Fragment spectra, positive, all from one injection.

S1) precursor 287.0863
50-100% | 167.0347 [C8H7O4+]; 147.0444 [C9H7O2+]
10-50% | 287.0901 [C16H15O5+ precursor]; 168.0361
0-10% | 119.0515; 148.0501; 91.0555 [C7H7+ benzyl/tropylium]; 123.0441 [C7H7O2+]
Annotation: [M+H]+ of C16H14O5, probably Sakuranetin, COc1cc(O)c2c(c1)OC(c1ccc(O)cc1)CC2=O. Likely class: Flavonoids. (p = 0.73). RT = 696 s.
Possible structures for C16H14O5 [M+H]+ (probability): Sakuranetin, COc1cc(O)c2c(c1)OC(c1ccc(O)cc1)CC2=O, p=0.73; something else, p=0.27

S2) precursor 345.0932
50-100% | 345.0967 [C18H17O7+ precursor]
10-50% | 312.0631; 330.0720; 329.0656 [C17H13O7+]
0-10% | 287.0561 [C15H11O6+]; 311.0553 [C17H11O6+]; 295.0605 [C17H11O5+]; 313.0678; 315.0495 [C16H11O7+]; 284.0670; 269.0452 [C15H9O5+]; 331.0771; 288.0576; 300.0617; 316.0548
Annotation: Tentative composition C18H17O7+. (p = 0.80). RT = 690 s

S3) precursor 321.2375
50-100% | 109.1014 [C8H13+]; 95.0854 [C7H11+]; 93.0708 [C7H9+]; 81.0706 [C6H9+]; 107.0858 [C8H11+]; 121.1019 [C9H13+]; 147.1172 [C11H15+]
10-50% | 119.0842; 133.1010 [C10H13+]; 135.1149; 303.2310 [C18H32NaO2+]; 159.1169 [C12H15+]; 285.2216; 201.1605; 161.1348; 111.0784 [C5H12NaO+]; 173.1336 [C13H17+]; 149.1330 [C11H17+]; 219.1367 [C12H20NaO2+]; 201.1314; 243.1780; 257.2251; 67.0526; 123.0815 [C8H11O+]; 145.1022 [C11H13+]; 137.1286; 109.0629; 175.1475
Annotation: Tentative composition C18H34NaO3+. (p = 0.89). RT = 700 s

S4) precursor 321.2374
50-100% | 109.0999; 107.0847; 95.0844; 81.0704 [C6H9+]; 147.1163 [C11H15+]; 121.1002; 133.1025 [C10H13+]; 303.2275 [C18H32NaO2+]; 93.0706 [C7H9+]; 135.1164 [C10H15+]; 161.1336 [C12H17+]
10-50% | 119.0869 [C9H11+]; 123.0805 [C8H11O+]; 105.0685; 159.1176 [C12H15+]; 173.1321 [C13H17+]; 201.1263; 149.1315; 145.1019 [C11H13+]; 201.1596; 123.1154; 285.2191; 69.0697 [C5H9+]; 137.0981; 111.0812 [C7H11O+]; 191.1472; 175.1515; 257.2286
Annotation: Tentative composition C18H34NaO3+. This spectrum alone may not be enough to confirm it. (p = 0.59). RT = 756 s

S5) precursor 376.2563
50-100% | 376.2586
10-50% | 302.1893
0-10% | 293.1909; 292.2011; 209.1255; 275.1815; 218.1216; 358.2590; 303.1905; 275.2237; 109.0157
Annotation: Tentative composition C21H34N3O3+. RT = 769 s

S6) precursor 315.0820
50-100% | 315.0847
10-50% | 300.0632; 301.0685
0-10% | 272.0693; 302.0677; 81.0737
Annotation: Likely metal adduct ion. (p = 0.62). RT = 730 s

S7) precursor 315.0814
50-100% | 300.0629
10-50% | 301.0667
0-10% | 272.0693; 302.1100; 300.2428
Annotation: Likely metal adduct ion. (p = 0.62). RT = 731 s

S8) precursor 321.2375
50-100% | 95.0860 [C7H11+]; 109.1008 [C8H13+]; 147.1183 [C11H15+]; 121.1009 [C9H13+]; 107.0861 [C8H11+]; 81.0695 [C6H9+]; 135.1180 [C10H15+]; 173.1304; 133.0996; 137.0975 [C9H13O+]; 123.0798
10-50% | 145.1007 [C11H13+]; 119.0858 [C9H11+]; 161.1337 [C12H17+]; 159.1181 [C12H15+]; 93.0705 [C7H9+]; 105.0685; 303.2310 [C18H32NaO2+]; 285.2230; 123.1182 [C9H15+]; 69.0700 [C5H9+]; 111.0818 [C7H11O+]; 201.1635; 163.1122 [C11H15O+]; 219.1497; 83.0864 [C6H11+]; 187.1456; 67.0549 [C5H7+]
Annotation: Tentative composition C18H34NaO3+. This spectrum alone may not be enough to confirm it. (p = 0.51). RT = 755 s

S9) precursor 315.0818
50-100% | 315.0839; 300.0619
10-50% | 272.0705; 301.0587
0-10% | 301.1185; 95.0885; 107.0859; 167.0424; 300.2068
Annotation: Tentative composition C17H15O6+. (p = 0.80). RT = 729 s

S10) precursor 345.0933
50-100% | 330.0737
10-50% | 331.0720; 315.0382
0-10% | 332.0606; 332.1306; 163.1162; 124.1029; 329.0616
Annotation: [M+H]+ of C18H16O7; probably Eupatilin, COc1ccc(-c2cc(=O)c3c(O)c(OC)c(O)cc3o2)cc1OC or a near isomer. This scan alone may not settle the call. (p = 0.72). RT = 767 s.
Possible structures for C18H16O7 [M+H]+ (probability): Eupatilin, COc1ccc(-c2cc(=O)c3c(O)c(OC)c(O)cc3o2)cc1OC, p=0.29; Cirsilineol, COc1cc(-c2cc(=O)c3c(O)c(OC)c(OC)cc3o2)ccc1O, p=0.04; something else, p=0.67

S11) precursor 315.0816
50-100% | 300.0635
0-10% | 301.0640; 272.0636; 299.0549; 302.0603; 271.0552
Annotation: Likely metal adduct ion. (p = 0.62). RT = 749 s

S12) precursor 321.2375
50-100% | 109.1007 [C8H13+]; 107.0849 [C8H11+]; 95.0856 [C7H11+]; 147.1175 [C11H15+]; 81.0703 [C6H9+]; 121.1017 [C9H13+]; 119.0858 [C9H11+]; 133.1025 [C10H13+]; 93.0715 [C7H9+]
10-50% | 201.1623; 111.0810 [C7H11O+]; 123.0815 [C8H11O+]; 135.1172 [C10H15+]; 303.2328; 145.1010 [C11H13+]; 285.2241; 159.1157; 173.1358; 69.0695 [C5H9+]; 123.1152; 149.1324 [C11H17+]; 131.0848; 163.1098; 267.2106; 219.1355 [C12H20NaO2+]; 105.0731; 79.0545 [C6H7+]; 137.1295
Annotation: Tentative composition C18H34NaO3+. This spectrum alone may not be enough to confirm it. (p = 0.56). RT = 714 s

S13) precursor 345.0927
50-100% | 345.0967 [C18H17O7+ precursor]
10-50% | 312.0633; 330.0729; 329.0659 [C17H13O7+]; 287.0549 [C15H11O6+]
0-10% | 311.0546 [C17H11O6+]; 295.0605 [C17H11O5+]; 313.0661; 315.0504 [C16H11O7+]; 284.0689; 269.0434 [C15H9O5+]; 331.0778; 288.0578; 296.0640; 285.0718; 316.0555; 300.0618
Annotation: Tentative composition C18H17O7+. (p = 0.80). RT = 690 s

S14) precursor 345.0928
50-100% | 330.0739
10-50% | 331.0760
0-10% | 315.0497 [C16H11O7+]; 329.0694; 287.0566; 316.0656; 265.2036; 332.0759; 167.0284; 225.0673
Annotation: [M+H]+ of C18H16O7; probably Eupatilin, COc1ccc(-c2cc(=O)c3c(O)c(OC)c(O)cc3o2)cc1OC or a near isomer. Likely class: Flavonoids. (p = 0.75). RT = 767 s.
Possible structures for C18H16O7 [M+H]+ (probability): Eupatilin, COc1ccc(-c2cc(=O)c3c(O)c(OC)c(O)cc3o2)cc1OC, p=0.31; Cirsilineol, COc1cc(-c2cc(=O)c3c(O)c(OC)c(OC)cc3o2)ccc1O, p=0.04; something else, p=0.65

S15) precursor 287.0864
50-100% | 167.0342 [C8H7O4+]; 147.0444 [C9H7O2+]
0-10% | 119.0501 [C8H7O+]; 168.0379; 148.0492; 123.0435; 91.0551
Annotation: [M+H]+ of C16H14O5; a weak lead is Sakuranetin, COc1cc(O)c2c(c1)OC(c1ccc(O)cc1)CC2=O or something close to it. (p = 0.64). RT = 697 s.
Possible structures for C16H14O5 [M+H]+ (probability): Sakuranetin, COc1cc(O)c2c(c1)OC(c1ccc(O)cc1)CC2=O, p=0.11; something else, p=0.89

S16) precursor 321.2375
50-100% | 95.0851 [C7H11+]; 109.1005; 81.0699 [C6H9+]; 93.0702 [C7H9+]; 121.1011 [C9H13+]; 107.0848; 147.1169 [C11H15+]; 133.1004; 145.1010 [C11H13+]; 135.1185 [C10H15+]
10-50% | 119.0887; 111.0819 [C7H11O+]; 161.1330 [C12H17+]; 83.0857 [C6H11+]; 123.0800 [C8H11O+]; 173.1334 [C13H17+]; 131.0843; 201.1638 [C15H21+]; 69.0697 [C5H9+]; 105.0700 [C8H9+]; 123.1164 [C9H15+]; 175.1479 [C13H19+]; 285.2153; 137.1305; 303.2315 [C18H32NaO2+]; 219.1347 [C12H20NaO2+]; 151.1064; 201.1294
Annotation: Tentative composition C18H34NaO3+. This spectrum alone may not be enough to confirm it. (p = 0.58). RT = 715 s

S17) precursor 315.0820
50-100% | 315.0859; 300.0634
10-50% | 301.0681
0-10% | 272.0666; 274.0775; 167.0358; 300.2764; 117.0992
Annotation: Likely metal adduct ion. (p = 0.62). RT = 730 s

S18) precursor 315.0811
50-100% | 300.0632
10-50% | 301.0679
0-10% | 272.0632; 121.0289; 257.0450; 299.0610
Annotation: Likely metal adduct ion. (p = 0.62). RT = 750 s

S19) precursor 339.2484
50-100% | 303.2288 [C20H31O2+]
10-50% | 107.0861 [C8H11+]; 285.2207 [C20H29O+]; 201.1624; 135.1180 [C10H15+]; 93.0708 [C7H9+]; 147.1149 [C11H15+]; 121.1003 [C9H13+]; 133.1004 [C10H13+]; 267.2155; 159.1165 [C12H15+]; 109.1046; 219.1388; 81.0705 [C6H9+]; 111.0795 [C7H11O+]; 119.0866 [C9H11+]; 173.1342 [C13H17+]; 123.1180 [C9H15+]; 161.1322 [C12H17+]; 257.2218; 95.0872 [C7H11+]; 145.1022 [C11H13+]; 304.2343; 131.0871 [C10H11+]; 97.1021 [C7H13+]; 201.1298; 211.1486; 123.0803 [C8H11O+]
Annotation: Tentative composition C20H35O4+. Another ion of the same compound would help confirm this. (p = 0.56). RT = 753 s

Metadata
Source: Eremophila fraseri
Instrument: micrOTOF-Q II
Preparation in this study: Leaf material extracted (weight normalised), 50% acetonitrile extract, LC-MS/MS on micrOTOF-Q II, used for feature-based molecular networking.
Run details: phylogenetic clade: h11; setting: eremean; material: leaf extract
Dataset: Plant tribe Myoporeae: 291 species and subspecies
